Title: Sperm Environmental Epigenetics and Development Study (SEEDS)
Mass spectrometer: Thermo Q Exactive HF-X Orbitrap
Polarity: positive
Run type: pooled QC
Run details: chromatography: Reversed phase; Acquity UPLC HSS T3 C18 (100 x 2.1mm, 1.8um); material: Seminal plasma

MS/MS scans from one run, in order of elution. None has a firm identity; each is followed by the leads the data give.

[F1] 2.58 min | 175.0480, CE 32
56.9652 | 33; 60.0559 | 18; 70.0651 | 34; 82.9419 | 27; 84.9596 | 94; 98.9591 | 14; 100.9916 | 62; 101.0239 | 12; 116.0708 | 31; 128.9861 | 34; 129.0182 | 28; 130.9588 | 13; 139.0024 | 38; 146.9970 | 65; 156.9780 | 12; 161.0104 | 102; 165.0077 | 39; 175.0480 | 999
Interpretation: Ion formula C7H8N2NaO2+; adduct and structure open. Another ion of the same compound would help confirm this.

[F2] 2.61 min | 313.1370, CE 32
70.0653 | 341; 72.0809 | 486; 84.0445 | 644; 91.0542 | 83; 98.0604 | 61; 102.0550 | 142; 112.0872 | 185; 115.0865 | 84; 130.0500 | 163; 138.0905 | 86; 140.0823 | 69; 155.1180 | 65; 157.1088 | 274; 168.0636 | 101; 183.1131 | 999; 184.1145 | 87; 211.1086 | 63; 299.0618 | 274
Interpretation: Ion formula C12H22N2NaO6+; adduct and structure open. A better scan would help confirm this. (p = 0.96) The spectrum may be mixed.

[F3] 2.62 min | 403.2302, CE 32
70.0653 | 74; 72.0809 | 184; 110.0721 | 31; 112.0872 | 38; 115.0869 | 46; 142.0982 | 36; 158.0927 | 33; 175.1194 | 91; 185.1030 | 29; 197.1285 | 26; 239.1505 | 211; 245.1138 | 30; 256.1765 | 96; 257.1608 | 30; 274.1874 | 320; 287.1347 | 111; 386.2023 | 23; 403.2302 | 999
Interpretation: Precursor loses C5H7NO3 to 274.1874. [M+H]+ of C16H30N6O6; a weak lead is Val-Arg-Glu, CC(C)C(N)C(=O)NC(CCCN=C(N)N)C(=O)NC(CCC(=O)O)C(=O)O or something close to it. Likely class: Polypeptides. (p = 0.52).
Ranked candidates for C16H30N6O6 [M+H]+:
0.22 Val-Arg-Glu, CC(C)C(N)C(=O)NC(CCCN=C(N)N)C(=O)NC(CCC(=O)O)C(=O)O
0.78 not listed

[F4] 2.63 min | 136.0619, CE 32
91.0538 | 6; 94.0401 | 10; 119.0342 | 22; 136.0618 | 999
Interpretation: Ion formula C5H6N5+; adduct and structure open. A better scan would help confirm this.

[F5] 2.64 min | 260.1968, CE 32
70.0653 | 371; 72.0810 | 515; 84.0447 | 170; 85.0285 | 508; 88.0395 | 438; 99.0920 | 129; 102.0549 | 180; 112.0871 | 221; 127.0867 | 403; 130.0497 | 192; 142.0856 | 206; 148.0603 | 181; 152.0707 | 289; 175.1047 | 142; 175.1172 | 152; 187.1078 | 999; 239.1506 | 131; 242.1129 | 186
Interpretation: Likely formula C12H25N3O3 ([M+H]+, ion C12H26N3O3+). Likely class: Carboxylic acids and derivatives. A better scan would help confirm this. (p = 0.91) The spectrum may be mixed.

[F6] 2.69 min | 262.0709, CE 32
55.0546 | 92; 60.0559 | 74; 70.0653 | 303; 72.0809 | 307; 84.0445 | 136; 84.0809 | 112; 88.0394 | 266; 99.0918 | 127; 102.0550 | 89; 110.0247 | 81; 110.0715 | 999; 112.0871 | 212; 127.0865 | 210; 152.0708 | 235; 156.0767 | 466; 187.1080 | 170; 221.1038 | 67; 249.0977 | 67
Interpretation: Tentative composition C13H12NO5+. Another ion of the same compound would help confirm this. The spectrum may be mixed.

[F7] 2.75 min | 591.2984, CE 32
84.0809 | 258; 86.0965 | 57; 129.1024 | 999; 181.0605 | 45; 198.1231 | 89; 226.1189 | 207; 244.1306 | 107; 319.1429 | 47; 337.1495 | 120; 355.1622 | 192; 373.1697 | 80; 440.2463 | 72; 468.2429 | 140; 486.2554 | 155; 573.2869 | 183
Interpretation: Precursor loses H2O to 573.2869. By mass alone: 129.1024 C6H13N2O+, 86.0965 C5H12N+, 84.0809 C5H10N+. Often a marker: 84.0809 (lysine or pipecolate immonium); isomers are possible. Candidate ion formulas, none certain: C24H43N6O11+ (90% of fragment height).

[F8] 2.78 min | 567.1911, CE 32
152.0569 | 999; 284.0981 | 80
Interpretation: [2M+H]+ of C10H13N5O5; a weak lead is Guanosine, Nc1nc2c(ncn2C2OC(CO)C(O)C2O)c(=O)[nH]1 or something close to it. Another ion of the same compound would help confirm this. (p = 0.51)

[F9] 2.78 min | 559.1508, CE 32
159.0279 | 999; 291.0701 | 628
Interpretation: Ion formula C20H24N8NaO10+; adduct and structure open. A better scan would help confirm this. (p = 0.97)

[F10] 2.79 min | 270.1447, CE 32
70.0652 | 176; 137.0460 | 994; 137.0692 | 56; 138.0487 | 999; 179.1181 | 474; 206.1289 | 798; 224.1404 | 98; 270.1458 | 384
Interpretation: Precursor loses CH2O2 + H2O to 206.1289. Tentative composition C12H20N3O4+. The spectrum may be mixed.

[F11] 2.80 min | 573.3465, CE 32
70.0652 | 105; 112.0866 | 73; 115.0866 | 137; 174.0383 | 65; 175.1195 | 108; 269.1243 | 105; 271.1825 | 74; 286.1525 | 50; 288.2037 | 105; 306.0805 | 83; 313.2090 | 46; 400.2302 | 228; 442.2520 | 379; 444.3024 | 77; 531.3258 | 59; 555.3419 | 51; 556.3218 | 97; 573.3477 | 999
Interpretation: Precursor loses NH3 to 556.3218. By mass alone: 115.0866 C5H11N2O+, 112.0866 C5H10N3+, 70.0652 C4H8N+. Often a marker: 70.0652 (proline immonium); isomers are possible.

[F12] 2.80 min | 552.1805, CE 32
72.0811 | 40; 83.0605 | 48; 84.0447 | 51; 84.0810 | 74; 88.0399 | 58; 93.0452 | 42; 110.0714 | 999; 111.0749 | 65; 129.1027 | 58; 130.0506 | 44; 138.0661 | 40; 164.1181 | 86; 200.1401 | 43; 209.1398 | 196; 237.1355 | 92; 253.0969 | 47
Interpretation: By mass alone: 164.1181 C9H14N3+, 129.1027 C6H13N2O+, 110.0714 C5H8N3+, 88.0399 C3H6NO2+, 84.0810 C5H10N+. Often a marker: 110.0714 (histidine immonium); isomers are possible. The spectrum may be mixed.

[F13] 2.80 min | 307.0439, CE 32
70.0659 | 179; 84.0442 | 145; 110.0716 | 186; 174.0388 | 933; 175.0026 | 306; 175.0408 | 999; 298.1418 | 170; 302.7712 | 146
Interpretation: Precursor loses C5H8O4 to 175.0026. Ion formula C10H12KN4O5+; adduct and structure open. Another ion of the same compound would help confirm this. (p = 0.94)

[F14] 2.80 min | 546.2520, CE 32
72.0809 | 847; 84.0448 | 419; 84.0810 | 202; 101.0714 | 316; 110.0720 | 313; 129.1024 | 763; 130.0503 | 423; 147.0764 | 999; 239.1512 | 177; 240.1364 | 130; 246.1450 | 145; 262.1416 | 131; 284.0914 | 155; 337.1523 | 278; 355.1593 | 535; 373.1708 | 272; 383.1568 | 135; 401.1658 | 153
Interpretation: By mass alone: 147.0764 C5H11N2O3+, 130.0503 C5H8NO3+, 129.1024 C6H13N2O+, 84.0448 C4H6NO+, 72.0809 C4H10N+. Often a marker: 84.0448 (glutamate or glutamine fragment); isomers are possible. The spectrum may be mixed.

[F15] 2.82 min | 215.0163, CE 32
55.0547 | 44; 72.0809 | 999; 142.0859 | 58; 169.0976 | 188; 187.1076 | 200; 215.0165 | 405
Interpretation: Not annotated.

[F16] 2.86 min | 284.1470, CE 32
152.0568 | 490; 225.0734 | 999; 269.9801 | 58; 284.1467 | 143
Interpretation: Precursor loses C3H9N to 225.0734. Likely formula C12H23NO5 ([M+Na]+, ion C12H23NNaO5+). (p = 0.74)

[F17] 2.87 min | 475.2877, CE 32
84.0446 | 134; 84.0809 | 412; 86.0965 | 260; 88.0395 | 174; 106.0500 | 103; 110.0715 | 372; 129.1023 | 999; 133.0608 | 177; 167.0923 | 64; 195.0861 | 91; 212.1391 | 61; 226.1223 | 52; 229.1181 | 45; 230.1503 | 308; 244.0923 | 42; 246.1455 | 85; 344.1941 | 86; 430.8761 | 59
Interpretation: Likely formula C20H38N6O7 ([M+H]+, ion C20H39N6O7+). A better scan would help confirm this. (p = 0.89)

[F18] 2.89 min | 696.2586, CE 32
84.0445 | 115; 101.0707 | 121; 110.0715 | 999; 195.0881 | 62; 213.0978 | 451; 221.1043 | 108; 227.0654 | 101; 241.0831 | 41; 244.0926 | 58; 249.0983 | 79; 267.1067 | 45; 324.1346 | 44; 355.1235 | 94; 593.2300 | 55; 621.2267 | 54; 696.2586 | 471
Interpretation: By mass alone: 110.0715 C5H8N3+, 101.0707 C4H9N2O+, 84.0445 C4H6NO+. Often a marker: 110.0715 (histidine immonium); isomers are possible.

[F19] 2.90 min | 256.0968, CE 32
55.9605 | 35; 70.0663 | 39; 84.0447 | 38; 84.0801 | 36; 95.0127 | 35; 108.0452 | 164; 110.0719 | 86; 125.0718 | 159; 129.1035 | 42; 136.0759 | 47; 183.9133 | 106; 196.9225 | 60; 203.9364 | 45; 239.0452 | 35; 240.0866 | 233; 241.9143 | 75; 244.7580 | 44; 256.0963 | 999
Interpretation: By mass alone: 136.0759 C8H10NO+, 95.0127 C5H3O2+, 84.0447 C4H6NO+. Often a marker: 136.0759 (tyrosine immonium), 84.0447 (glutamate or glutamine fragment); isomers are possible.

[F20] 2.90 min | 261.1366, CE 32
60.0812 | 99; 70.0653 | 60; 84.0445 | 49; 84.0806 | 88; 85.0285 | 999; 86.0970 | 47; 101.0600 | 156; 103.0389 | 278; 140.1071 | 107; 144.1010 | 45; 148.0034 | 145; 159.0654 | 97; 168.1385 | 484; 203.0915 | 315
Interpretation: By mass alone: 168.1385 C10H18NO+, 140.1071 C8H14NO+, 101.0600 C5H9O2+, 85.0285 C4H5O2+, 60.0812 C3H10N+. Often a marker: 85.0285 (the acylcarnitine marker); isomers are possible. The spectrum may be mixed.

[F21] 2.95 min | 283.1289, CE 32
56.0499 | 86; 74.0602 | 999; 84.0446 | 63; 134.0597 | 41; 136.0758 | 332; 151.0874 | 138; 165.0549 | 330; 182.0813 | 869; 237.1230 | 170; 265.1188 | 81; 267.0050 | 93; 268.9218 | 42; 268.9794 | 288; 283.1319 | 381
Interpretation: Precursor loses CH2O2 to 237.1230, C5H8O4 to 151.0874. [M+H]+ of C13H18N2O5; a weak lead is Thr-Tyr, CC(O)C(N)C(=O)NC(Cc1ccc(O)cc1)C(=O)O or something close to it. Likely class: Carboxylic acids and derivatives. (p = 0.67).
Ranked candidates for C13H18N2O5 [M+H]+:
0.67 Thr-Tyr, CC(O)C(N)C(=O)NC(Cc1ccc(O)cc1)C(=O)O
0.33 not listed

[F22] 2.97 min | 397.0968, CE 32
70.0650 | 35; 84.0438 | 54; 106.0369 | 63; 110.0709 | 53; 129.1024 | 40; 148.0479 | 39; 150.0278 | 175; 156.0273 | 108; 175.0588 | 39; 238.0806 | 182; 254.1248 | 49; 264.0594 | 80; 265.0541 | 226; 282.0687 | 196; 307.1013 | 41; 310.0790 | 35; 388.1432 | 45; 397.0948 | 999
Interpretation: Precursor loses C5H8O4 to 265.0541. Tentatively Nc1c(C(=O)NC(CC(=O)O)C(=O)O)ncn1C1OC(CO)C(O)C1O (C13H18N4O9, [M+Na]+). Likely class: Purine nucleosides. Another ion of the same compound would help confirm this. (p = 0.69)

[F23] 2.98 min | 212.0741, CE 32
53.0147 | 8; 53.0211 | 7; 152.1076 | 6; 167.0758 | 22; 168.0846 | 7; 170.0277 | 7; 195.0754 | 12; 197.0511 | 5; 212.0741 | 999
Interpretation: Precursor loses C3H6 to 170.0277, CO2 to 168.0846. Tentative composition C10H14NO2S+. (p = 0.54)

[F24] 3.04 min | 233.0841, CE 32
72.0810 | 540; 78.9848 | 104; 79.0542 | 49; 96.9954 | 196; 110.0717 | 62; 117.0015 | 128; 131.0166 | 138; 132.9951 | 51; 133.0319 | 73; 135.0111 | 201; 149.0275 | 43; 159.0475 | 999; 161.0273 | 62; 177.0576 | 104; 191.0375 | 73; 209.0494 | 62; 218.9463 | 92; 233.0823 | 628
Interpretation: Not annotated.

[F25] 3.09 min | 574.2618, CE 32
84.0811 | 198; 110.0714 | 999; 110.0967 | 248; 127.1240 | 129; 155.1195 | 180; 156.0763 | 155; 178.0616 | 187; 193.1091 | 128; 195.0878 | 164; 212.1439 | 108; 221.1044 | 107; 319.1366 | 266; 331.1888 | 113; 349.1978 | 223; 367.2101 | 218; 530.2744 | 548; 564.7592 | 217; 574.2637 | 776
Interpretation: By mass alone: 156.0763 C6H10N3O2+, 110.0967 C7H12N+, 110.0714 C5H8N3+, 84.0811 C5H10N+. Often a marker: 110.0714 (histidine immonium), 84.0811 (lysine or pipecolate immonium); isomers are possible.
